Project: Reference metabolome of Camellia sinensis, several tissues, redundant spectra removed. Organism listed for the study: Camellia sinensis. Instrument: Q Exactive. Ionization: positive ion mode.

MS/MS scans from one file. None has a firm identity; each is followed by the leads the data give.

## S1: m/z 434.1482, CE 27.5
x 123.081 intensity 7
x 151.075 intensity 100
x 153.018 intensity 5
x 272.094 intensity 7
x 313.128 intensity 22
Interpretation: Tentative formulas, best first: C20H25N3O6P+ (score 0.51, explains 93%). The first would be C20H24N3O6P as [M+H]+. Under C20H25N3O6P+: fragment formulas: 151.075 C9H11O2+, 123.081 C8H11O+.

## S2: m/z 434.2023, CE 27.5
x 57.034 intensity 10 annotation C3H5O+
x 71.050 intensity 70 annotation C4H7O+
x 75.045 intensity 5 annotation C3H7O2+
x 83.050 intensity 10 annotation C5H7O+
x 85.029 intensity 100 annotation C4H5O2+
x 91.055 intensity 22 annotation C7H7+
x 97.029 intensity 7 annotation C5H5O2+
x 111.045 intensity 6 annotation C6H7O2+
x 125.097 intensity 6 annotation C8H13O+
x 127.039 intensity 5 annotation C6H7O3+
x 129.055 intensity 49 annotation C6H9O3+
x 145.050 intensity 5 annotation C6H9O4+
x 147.065 intensity 26 annotation C6H11O4+
x 149.096 intensity 9 annotation C10H13O+
x 164.092 intensity 9 annotation C6H14NO4+
x 191.144 intensity 4 annotation C13H19O+
x 209.154 intensity 25 annotation C13H21O2+
x 227.165 intensity 6 annotation C13H23O3+
Interpretation: Tentatively CC1OC(OC2C(OCc3ccccc3)OC(CO)C(O)C2O)C(O)C(O)C1O or a related isomer (C19H28O10, [M+NH4]+). Estimated probability 0.52.
Structure candidates for C19H28O10 [M+NH4]+, most likely first: 15% hydrangeifolin I, CC1OC(OCC2OC(OCc3ccccc3)C(O)C(O)C2O)C(O)C(O)C1O; 12% CC1OC(OC2C(OCc3ccccc3)OC(CO)C(O)C2O)C(O)C(O)C1O; 73% none of these

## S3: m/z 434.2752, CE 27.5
x 69.034 intensity 7 annotation C4H5O+
x 71.050 intensity 5 annotation C4H7O+
x 81.034 intensity 4 annotation C5H5O+
x 85.029 intensity 12 annotation C4H5O2+
x 95.086 intensity 5 annotation C7H11+
x 107.086 intensity 9 annotation C8H11+
x 121.029 intensity 43 annotation C7H5O2+
x 121.101 intensity 5 annotation C9H13+
x 125.096 intensity 31 annotation C8H13O+
x 129.055 intensity 4 annotation C6H9O3+
x 139.039 intensity 9 annotation C7H7O3+
x 149.096 intensity 36 annotation C10H13O+
x 151.112 intensity 7 annotation C10H15O+
x 153.091 intensity 8 annotation C9H13O2+
x 163.148 intensity 5 annotation C12H19+
x 169.097 intensity 7
x 170.101 intensity 5
x 191.143 intensity 21 annotation C13H19O+
x 209.154 intensity 100 annotation C13H21O2+
x 227.164 intensity 27 annotation C13H23O3+
x 265.071 intensity 6
x 283.082 intensity 9
Interpretation: Likely formula C21H36O8 ([M+NH4]+, ion C21H40NO8+). Estimated probability 0.90.

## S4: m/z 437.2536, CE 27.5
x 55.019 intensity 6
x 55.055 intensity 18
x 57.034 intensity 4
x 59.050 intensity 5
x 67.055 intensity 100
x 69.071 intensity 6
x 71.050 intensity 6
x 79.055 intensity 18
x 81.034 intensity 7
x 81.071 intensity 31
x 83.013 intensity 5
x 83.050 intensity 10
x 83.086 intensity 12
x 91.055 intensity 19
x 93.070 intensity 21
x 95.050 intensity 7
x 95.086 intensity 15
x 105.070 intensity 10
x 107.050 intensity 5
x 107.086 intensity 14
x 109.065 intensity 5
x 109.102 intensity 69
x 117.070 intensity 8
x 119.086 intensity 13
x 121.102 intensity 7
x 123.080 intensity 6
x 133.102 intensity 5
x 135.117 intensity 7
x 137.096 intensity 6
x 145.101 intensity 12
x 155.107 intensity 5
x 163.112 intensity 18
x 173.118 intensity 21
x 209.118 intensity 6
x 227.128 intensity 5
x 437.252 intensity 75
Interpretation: Low-mass fragments fit 173.118 C9H17O3+, 163.112 C11H15O+, 155.107 C9H15O2+, 145.101 C11H13+, 137.096 C9H13O+, 135.117 C10H15+, 133.102 C10H13+, 123.080 C8H11O+, 121.102 C9H13+, 119.086 C9H11+, 117.070 C9H9+, 109.102 C8H13+, 107.086 C8H11+, 107.050 C7H7O+, 105.070 C8H9+, 95.086 C7H11+, 95.050 C6H7O+, 93.070 C7H9+, 91.055 C7H7+, 83.086 C6H11+, 83.050 C5H7O+, 81.071 C6H9+, 81.034 C5H5O+, 79.055 C6H7+, 71.050 C4H7O+. Possible markers: 91.055 (benzyl or tropylium).

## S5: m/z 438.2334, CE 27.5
x 83.050 intensity 30 annotation C5H7O+
x 85.029 intensity 13 annotation C4H5O2+
x 119.049 intensity 4 annotation C8H7O+
x 138.091 intensity 5 annotation C8H12NO+
x 139.112 intensity 100 annotation C9H15O+
x 141.091 intensity 9 annotation C8H13O2+
x 147.044 intensity 29 annotation C9H7O2+
x 166.086 intensity 12 annotation C9H12NO2+
x 181.122 intensity 9 annotation C11H17O2+
x 199.133 intensity 14 annotation C11H19O3+
x 204.102 intensity 12 annotation C12H14NO2+
x 211.096 intensity 5 annotation C11H15O4+
x 223.133 intensity 7 annotation C13H19O3+
x 241.144 intensity 52 annotation C13H21O4+ loss of C6H15NO6
x 438.239 intensity 20 annotation C19H36NO10+ precursor
Interpretation: Ion formula probably C19H36NO10+. Estimated probability 0.57.

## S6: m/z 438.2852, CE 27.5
x 57.071 intensity 6 annotation C4H9+
x 67.055 intensity 4 annotation C5H7+
x 70.066 intensity 13 annotation C4H8N+
x 81.071 intensity 3 annotation C6H9+
x 88.076 intensity 17 annotation C4H10NO+
x 102.092 intensity 12 annotation C5H12NO+
x 109.102 intensity 3 annotation C8H13+
x 149.024 intensity 45 annotation C8H5O3+
x 193.050 intensity 49 annotation C10H9O4+
x 228.232 intensity 42 annotation C14H30NO+
x 237.076 intensity 53 annotation C12H13O5+
x 272.259 intensity 2 annotation C16H34NO2+ loss of C8H6O4
x 438.286 intensity 100 annotation C24H40NO6+ precursor
Interpretation: Ion formula probably C24H40NO6+. Estimated probability 0.60.

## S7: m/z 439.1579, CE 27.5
x 67.055 intensity 1 annotation C5H7+
x 85.029 intensity 1 annotation C4H5O2+
x 105.070 intensity 1 annotation C8H9+
x 106.066 intensity 1
x 109.029 intensity 1 annotation C6H5O2+
x 109.102 intensity 1 annotation C8H13+
x 159.042 intensity 4 annotation C8H8NaO2+
x 277.072 intensity 1
x 277.154 intensity 1
x 293.100 intensity 4 annotation C13H18NaO6+ loss of C6H10O4
x 307.115 intensity 1 annotation C14H20NaO6+ loss of C5H8O4
x 321.132 intensity 1 annotation C15H22NaO6+ loss of C4H6O4
x 335.110 intensity 2 annotation C15H20NaO7+ loss of C4H8O3
x 350.134 intensity 9 annotation C16H23NaO7+•
x 351.140 intensity 3
x 439.158 intensity 100 annotation C19H28NaO10+ precursor
Interpretation: Ion formula probably C19H28NaO10+. Estimated probability 0.69.

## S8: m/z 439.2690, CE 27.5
x 55.055 intensity 16 annotation C4H7+
x 57.034 intensity 7 annotation C3H5O+
x 59.050 intensity 4 annotation C3H7O+
x 67.055 intensity 100 annotation C5H7+
x 69.071 intensity 5 annotation C5H9+
x 71.050 intensity 6 annotation C4H7O+
x 79.055 intensity 13 annotation C6H7+
x 81.034 intensity 34 annotation C5H5O+
x 81.071 intensity 26 annotation C6H9+
x 83.050 intensity 6 annotation C5H7O+
x 83.086 intensity 18 annotation C6H11+
x 85.029 intensity 18 annotation C4H5O2+
x 85.065 intensity 4 annotation C5H9O+
x 91.055 intensity 22 annotation C7H7+
x 93.070 intensity 13 annotation C7H9+
x 95.050 intensity 13 annotation C6H7O+
x 95.086 intensity 13 annotation C7H11+
x 105.070 intensity 15 annotation C8H9+
x 107.086 intensity 8 annotation C8H11+
x 109.102 intensity 68 annotation C8H13+
x 111.081 intensity 9 annotation C7H11O+
x 119.086 intensity 17 annotation C9H11+
x 121.102 intensity 7 annotation C9H13+
x 129.070 intensity 6 annotation C10H9+
x 131.086 intensity 6 annotation C10H11+
x 133.101 intensity 7 annotation C10H13+
x 137.096 intensity 6 annotation C9H13O+
x 147.117 intensity 8 annotation C11H15+
x 155.107 intensity 7 annotation C9H15O2+
x 157.101 intensity 8 annotation C12H13+
x 173.117 intensity 19 annotation C9H17O3+
x 175.112 intensity 10 annotation C12H15O+
x 193.122 intensity 35 annotation C12H17O2+
x 211.133 intensity 45 annotation C12H19O3+
x 439.269 intensity 97 annotation C24H39O7+ precursor
Interpretation: Likely formula C24H38O7 ([M+H]+, ion C24H39O7+). Estimated probability 0.75.

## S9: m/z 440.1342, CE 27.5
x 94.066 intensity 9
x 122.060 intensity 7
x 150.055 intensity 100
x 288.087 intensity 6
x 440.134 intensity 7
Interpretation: Tentative formulas, best first: C23H22NO8+ (score 0.87, explains 94%). Under C23H22NO8+: assigned ions: 288.087 C15H14NO5+, 150.055 C8H8NO2+.

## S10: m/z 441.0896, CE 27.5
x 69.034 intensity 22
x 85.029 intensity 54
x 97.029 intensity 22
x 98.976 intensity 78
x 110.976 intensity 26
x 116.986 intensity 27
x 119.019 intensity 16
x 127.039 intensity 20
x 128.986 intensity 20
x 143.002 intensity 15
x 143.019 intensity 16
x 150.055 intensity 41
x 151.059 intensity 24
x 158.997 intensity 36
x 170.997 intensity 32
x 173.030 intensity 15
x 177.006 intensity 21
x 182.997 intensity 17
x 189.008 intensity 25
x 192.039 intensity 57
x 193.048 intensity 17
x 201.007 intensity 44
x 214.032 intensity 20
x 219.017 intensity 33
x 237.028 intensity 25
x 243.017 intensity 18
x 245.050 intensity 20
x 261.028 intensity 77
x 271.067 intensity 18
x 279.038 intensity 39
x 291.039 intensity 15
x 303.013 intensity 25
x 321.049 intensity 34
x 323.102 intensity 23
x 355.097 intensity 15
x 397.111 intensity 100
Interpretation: Neutral losses: C6H10O5 to 279.038. Low-mass fragments fit 127.039 C6H7O3+, 97.029 C5H5O2+, 85.029 C4H5O2+.

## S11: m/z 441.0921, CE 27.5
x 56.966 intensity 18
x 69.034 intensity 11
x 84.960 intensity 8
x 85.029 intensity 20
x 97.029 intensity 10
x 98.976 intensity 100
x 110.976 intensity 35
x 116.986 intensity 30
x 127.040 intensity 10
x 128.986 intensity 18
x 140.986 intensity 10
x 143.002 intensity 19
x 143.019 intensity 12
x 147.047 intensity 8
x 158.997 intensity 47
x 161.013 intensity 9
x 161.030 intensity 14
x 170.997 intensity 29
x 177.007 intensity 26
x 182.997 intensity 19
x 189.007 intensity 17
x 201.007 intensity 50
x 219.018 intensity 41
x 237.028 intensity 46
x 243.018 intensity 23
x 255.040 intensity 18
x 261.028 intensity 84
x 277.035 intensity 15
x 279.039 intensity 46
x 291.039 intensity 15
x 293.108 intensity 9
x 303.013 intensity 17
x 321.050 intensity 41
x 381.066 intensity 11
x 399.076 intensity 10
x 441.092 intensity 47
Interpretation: Likely metal adduct ion. Estimated probability 0.61.

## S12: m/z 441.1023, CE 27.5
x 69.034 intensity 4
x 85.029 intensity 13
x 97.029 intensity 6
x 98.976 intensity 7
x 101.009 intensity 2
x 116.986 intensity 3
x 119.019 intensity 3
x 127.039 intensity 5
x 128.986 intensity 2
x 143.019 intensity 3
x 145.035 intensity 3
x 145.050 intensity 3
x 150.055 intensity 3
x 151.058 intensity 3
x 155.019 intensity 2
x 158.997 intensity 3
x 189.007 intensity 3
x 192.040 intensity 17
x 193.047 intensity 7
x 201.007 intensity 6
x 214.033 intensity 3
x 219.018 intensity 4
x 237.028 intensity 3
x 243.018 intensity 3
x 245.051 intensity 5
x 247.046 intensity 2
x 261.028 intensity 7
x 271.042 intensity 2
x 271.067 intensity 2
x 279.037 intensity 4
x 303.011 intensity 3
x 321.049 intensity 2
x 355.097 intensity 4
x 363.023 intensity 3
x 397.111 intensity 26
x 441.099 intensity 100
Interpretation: Low-mass fragments fit 127.039 C6H7O3+, 97.029 C5H5O2+, 85.029 C4H5O2+.

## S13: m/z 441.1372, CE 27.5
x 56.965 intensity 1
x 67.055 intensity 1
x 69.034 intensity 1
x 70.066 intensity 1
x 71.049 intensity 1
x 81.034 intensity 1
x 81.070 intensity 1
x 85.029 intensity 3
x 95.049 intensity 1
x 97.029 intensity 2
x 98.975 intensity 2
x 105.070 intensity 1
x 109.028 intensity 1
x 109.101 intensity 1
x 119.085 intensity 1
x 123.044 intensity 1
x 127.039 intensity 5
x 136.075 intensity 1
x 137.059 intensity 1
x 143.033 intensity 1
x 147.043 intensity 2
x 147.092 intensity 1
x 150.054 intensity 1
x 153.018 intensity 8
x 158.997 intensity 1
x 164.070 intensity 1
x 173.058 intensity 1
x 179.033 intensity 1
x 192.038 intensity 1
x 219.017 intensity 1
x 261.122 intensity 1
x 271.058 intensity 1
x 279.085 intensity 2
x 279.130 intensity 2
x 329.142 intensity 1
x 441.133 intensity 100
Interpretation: Neutral losses: C6H10O5 to 279.085. Low-mass fragments fit 147.092 C9H11N2+, 127.039 C6H7O3+, 109.101 C8H13+, 109.028 C6H5O2+, 105.070 C8H9+, 97.029 C5H5O2+, 95.049 C6H7O+, 85.029 C4H5O2+, 81.070 C6H9+, 81.034 C5H5O+, 71.049 C4H7O+, 70.066 C4H8N+, 69.034 C4H5O+, 67.055 C5H7+.

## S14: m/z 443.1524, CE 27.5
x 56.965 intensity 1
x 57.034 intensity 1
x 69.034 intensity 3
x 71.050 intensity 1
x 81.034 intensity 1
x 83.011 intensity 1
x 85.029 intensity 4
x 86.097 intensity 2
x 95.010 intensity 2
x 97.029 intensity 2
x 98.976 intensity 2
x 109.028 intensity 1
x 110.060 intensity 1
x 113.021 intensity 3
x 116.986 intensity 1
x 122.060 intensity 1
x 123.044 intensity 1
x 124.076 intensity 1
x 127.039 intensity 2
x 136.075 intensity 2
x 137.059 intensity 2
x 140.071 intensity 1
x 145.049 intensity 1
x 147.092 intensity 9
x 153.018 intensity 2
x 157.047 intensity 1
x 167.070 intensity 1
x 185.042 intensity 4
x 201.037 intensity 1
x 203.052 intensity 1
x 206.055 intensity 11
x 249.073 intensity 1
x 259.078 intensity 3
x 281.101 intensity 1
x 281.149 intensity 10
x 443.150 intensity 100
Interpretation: Tentative formulas, best first: C16H23N6O9+ (score 0.20, explains 83%). Low-mass fragments fit 147.092 C9H11N2+, 140.071 C7H10NO2+, 124.076 C7H10NO+, 123.044 C7H7O2+, 122.060 C7H8NO+, 110.060 C6H8NO+, 109.028 C6H5O2+, 97.029 C5H5O2+, 86.097 C5H12N+, 85.029 C4H5O2+, 81.034 C5H5O+, 71.050 C4H7O+, 57.034 C3H5O+.

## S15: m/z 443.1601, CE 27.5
x 81.045 intensity 18 annotation C4H5N2+
x 82.053 intensity 8
x 122.072 intensity 100 annotation C6H8N3+
x 123.079 intensity 94 annotation C6H9N3+•
x 281.107 intensity 62 annotation C12H17N4O2S+ loss of C6H10O5
x 443.160 intensity 97 annotation C18H27N4O7S+ precursor
Interpretation: Ion formula probably C18H27N4O7S+. Estimated probability 0.67.
Structure candidates for C18H26N4O7S [M+H]+, most likely first: 17% Cc1ncc(Cn2c(C)c(CCOC3OC(CO)C(O)C(O)C3O)sc2=O)c(N)n1 (in silico); 83% none of these

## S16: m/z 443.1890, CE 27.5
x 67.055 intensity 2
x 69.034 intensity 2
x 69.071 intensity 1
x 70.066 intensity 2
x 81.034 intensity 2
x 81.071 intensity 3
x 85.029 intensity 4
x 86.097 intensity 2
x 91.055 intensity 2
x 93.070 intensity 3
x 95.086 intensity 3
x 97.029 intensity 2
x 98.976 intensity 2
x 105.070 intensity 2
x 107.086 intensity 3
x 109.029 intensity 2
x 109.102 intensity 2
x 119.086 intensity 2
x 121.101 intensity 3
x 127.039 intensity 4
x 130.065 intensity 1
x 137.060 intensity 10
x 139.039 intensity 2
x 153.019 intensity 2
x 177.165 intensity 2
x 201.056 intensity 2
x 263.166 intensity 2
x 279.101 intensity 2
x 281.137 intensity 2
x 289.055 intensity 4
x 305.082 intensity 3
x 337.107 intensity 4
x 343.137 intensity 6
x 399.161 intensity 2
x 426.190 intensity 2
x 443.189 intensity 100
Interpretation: Neutral losses: C6H10O5 to 281.137. Low-mass fragments fit 139.039 C7H7O3+, 130.065 C9H8N+, 127.039 C6H7O3+, 121.101 C9H13+, 119.086 C9H11+, 109.102 C8H13+, 109.029 C6H5O2+, 107.086 C8H11+, 105.070 C8H9+, 97.029 C5H5O2+, 95.086 C7H11+, 93.070 C7H9+, 91.055 C7H7+, 86.097 C5H12N+, 85.029 C4H5O2+, 81.071 C6H9+, 69.034 C4H5O+. Possible markers: 91.055 (benzyl or tropylium), 86.097 (leucine or isoleucine immonium).
